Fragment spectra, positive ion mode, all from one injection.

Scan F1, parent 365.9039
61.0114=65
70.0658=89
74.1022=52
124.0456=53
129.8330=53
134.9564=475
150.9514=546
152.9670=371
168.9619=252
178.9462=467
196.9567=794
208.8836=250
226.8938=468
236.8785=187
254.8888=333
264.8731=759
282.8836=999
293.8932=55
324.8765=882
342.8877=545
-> Likely inorganic or metal-containing ion. Confidence 0.80. Retention time: 3.3 min.

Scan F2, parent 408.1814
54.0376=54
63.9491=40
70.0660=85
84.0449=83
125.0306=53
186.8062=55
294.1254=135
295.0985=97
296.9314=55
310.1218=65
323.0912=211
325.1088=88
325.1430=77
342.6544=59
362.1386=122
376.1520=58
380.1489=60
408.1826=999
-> Formula candidates: C24H26NO5+ (score 0.47, explains 76%). Losses from the precursor: C2H4 to 380.1489, C2H6O to 362.1386. Low-mass fragments fit 84.0449 C4H6NO+, 70.0660 C4H8N+. Possible markers: 84.0449 (glutamate or glutamine fragment), 70.0660 (proline immonium). Retention time: 3.3 min.

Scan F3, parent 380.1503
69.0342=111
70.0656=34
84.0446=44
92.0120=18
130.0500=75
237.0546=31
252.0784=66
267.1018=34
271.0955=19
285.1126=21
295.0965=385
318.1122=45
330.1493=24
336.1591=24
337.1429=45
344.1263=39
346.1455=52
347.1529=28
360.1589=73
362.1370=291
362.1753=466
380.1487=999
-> Tentative composition C22H22NO5+. Confidence 0.52. Retention time: 3.2 min.
Fragment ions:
  69.0342 = C4H5O+
  70.0656 = C4H8N+
  84.0446 = C4H6NO+
  130.0500 = C5H8NO3+
  237.0546 = C15H9O3+
  267.1018 = C17H15O3+
  271.0955 = C16H15O4+
  285.1126 = C17H17O4+
  295.0965 = C18H15O4+
  318.1122 = C20H16NO3+
  336.1591 = C21H22NO3+
  337.1429 = C21H21O4+
  344.1263 = C22H18NO3+
  362.1370 = C22H20NO4+
  380.1487 = C22H22NO5+ precursor
Ranked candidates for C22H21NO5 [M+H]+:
  C=CCN1C(=O)C(=O)C(=C(O)c2ccccc2)C1c1ccc(OC)c(OC)c1: 10%
  none of these: 90%

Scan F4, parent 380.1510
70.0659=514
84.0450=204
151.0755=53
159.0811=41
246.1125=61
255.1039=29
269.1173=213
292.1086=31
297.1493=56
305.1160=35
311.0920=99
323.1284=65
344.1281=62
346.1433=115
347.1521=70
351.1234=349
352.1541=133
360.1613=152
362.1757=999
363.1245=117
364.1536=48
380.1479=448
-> Losses from the precursor: NH3 to 363.1245, CO to 352.1541. Low-mass fragments fit 84.0450 C4H6NO+, 70.0659 C4H8N+. Possible markers: 84.0450 (glutamate or glutamine fragment), 70.0659 (proline immonium). Retention time: 3.3 min.

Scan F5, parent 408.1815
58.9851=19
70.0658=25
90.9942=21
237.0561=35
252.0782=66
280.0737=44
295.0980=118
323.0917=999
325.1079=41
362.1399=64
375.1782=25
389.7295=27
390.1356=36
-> Tentative composition C24H26NO5+. Confidence 0.53. Retention time: 3.2 min.
Fragment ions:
  295.0980 = C18H15O4+
  323.0917 = C19H15O5+
  325.1079 = C19H17O5+
  362.1399 = C22H20NO4+

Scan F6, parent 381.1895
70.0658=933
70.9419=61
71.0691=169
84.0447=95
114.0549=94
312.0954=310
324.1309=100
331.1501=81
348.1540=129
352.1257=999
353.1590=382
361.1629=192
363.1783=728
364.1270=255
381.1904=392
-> Tentative composition C23H26NO4+. The selected precursor is its M+1 isotope peak. Retention time: 3.4 min.

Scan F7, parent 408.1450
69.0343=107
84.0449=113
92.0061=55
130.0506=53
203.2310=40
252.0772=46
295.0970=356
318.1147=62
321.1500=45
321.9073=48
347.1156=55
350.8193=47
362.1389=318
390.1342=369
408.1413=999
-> C23H22NO6+; most likely C23H21NO6 as [M+H]+. No structure assigned. Confidence 0.74. Retention time: 3.2 min.
Fragment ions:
  69.0343 = C4H5O+
  84.0449 = C4H6NO+
  130.0506 = C5H8NO3+
  295.0970 = C18H15O4+
  318.1147 = C20H16NO3+
  321.1500 = C21H21O3+
  362.1389 = C22H20NO4+
  390.1342 = C23H20NO5+
  408.1413 = C23H22NO6+ precursor

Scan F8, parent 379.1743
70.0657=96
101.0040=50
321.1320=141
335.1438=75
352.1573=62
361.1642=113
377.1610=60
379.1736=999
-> Tentative composition C23H24NO4+. The selected precursor is its M+1 isotope peak. Retention time: 3.4 min.

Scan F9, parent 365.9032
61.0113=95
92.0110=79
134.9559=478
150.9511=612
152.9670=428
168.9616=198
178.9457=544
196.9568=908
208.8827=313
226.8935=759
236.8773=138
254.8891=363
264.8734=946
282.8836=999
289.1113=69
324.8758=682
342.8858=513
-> Likely inorganic or metal-containing ion. Confidence 0.80. Retention time: 3.3 min.

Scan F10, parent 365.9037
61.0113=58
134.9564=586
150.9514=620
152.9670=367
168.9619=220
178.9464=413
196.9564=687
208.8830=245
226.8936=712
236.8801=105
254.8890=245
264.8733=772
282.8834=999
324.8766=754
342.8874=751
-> Likely inorganic or metal-containing ion. Confidence 0.80. Retention time: 3.3 min.

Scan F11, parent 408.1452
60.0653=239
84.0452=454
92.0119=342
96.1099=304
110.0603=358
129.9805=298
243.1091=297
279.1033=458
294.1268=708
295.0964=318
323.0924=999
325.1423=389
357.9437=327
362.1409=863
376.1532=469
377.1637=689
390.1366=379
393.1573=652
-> Tentative composition C23H22NO6+. Confidence 0.70. Retention time: 3.3 min.
Fragment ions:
  84.0452 = C4H6NO+
  110.0603 = C6H8NO+
  279.1033 = C18H15O3+
  294.1268 = C22H16N+
  295.0964 = C18H15O4+
  323.0924 = C19H15O5+
  325.1423 = C20H21O4+
  362.1409 = C22H20NO4+
  390.1366 = C23H20NO5+

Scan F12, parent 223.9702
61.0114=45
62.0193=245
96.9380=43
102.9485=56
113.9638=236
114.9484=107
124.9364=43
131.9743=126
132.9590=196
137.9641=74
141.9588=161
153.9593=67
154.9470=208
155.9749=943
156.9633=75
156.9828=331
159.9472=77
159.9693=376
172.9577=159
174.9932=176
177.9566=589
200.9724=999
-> Likely inorganic or metal-containing ion. Confidence 0.80. Retention time: 3.3 min.

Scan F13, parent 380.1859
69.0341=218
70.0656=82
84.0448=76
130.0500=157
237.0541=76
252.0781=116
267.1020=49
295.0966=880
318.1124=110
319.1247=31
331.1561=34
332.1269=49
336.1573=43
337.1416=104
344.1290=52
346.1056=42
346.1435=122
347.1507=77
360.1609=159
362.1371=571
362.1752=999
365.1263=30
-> Tentative composition C23H26NO4+. Confidence 0.61. Retention time: 3.2 min.
Fragment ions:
  69.0341 = C4H5O+
  70.0656 = C4H8N+
  84.0448 = C4H6NO+
  130.0500 = C5H8NO3+
  237.0541 = C15H9O3+
  267.1020 = C17H15O3+
  295.0966 = C18H15O4+
  318.1124 = C20H16NO3+
  332.1269 = C21H18NO3+
  336.1573 = C21H22NO3+
  337.1416 = C21H21O4+
  346.1435 = C22H20NO3+
  362.1752 = C23H24NO3+
Ranked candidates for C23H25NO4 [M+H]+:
  Pergularinine, COc1ccc2c3c(c4cc(OC)c(OC)cc4c2c1)CN1CCCC1C3O: 31%
  COc1ccc2c3c(c4cc(OC)c(OC)cc4c2c1)C(O)C1CCCN1C3: 9%
  Dioncopeltine A, COc1cc(CO)c(-c2ccc3c(c2O)C(C)NC(C)C3)c2cccc(O)c12: 7%
  none of these: 53%

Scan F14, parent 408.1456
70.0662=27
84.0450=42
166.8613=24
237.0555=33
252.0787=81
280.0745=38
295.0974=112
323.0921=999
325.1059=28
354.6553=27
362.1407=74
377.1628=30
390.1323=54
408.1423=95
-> Tentative composition C23H22NO6+. This scan alone may not settle the call. Confidence 0.69. Retention time: 3.3 min.
Fragment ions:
  84.0450 = C4H6NO+
  295.0974 = C18H15O4+
  323.0921 = C19H15O5+
  362.1407 = C22H20NO4+
  390.1323 = C23H20NO5+
  408.1423 = C23H22NO6+ precursor

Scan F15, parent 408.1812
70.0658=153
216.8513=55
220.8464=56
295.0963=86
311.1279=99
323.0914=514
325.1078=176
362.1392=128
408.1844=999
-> Tentative composition C24H26NO5+. Confidence 0.53. Retention time: 3.3 min.
Fragment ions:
  70.0658 = C4H8N+
  295.0963 = C18H15O4+
  311.1279 = C19H19O4+
  323.0914 = C19H15O5+
  325.1078 = C19H17O5+
  362.1392 = C22H20NO4+
  408.1844 = C24H26NO5+ precursor

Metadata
MS platform: LTQ Orbitrap
Study design: A library of pure natural compounds isolated from plants by a company, run as standards for MS/MS spectral reference. No biological comparison is designed.
Preparation in this study: Pure compounds analysed on an LTQ Orbitrap in positive ionisation mode.
Run details: run type: standard; method: LTQ Orbitrap, positive mode; material: pure plant-derived natural compound
Data set: MSMS-Chooser-[PF021361-STds]
Accession: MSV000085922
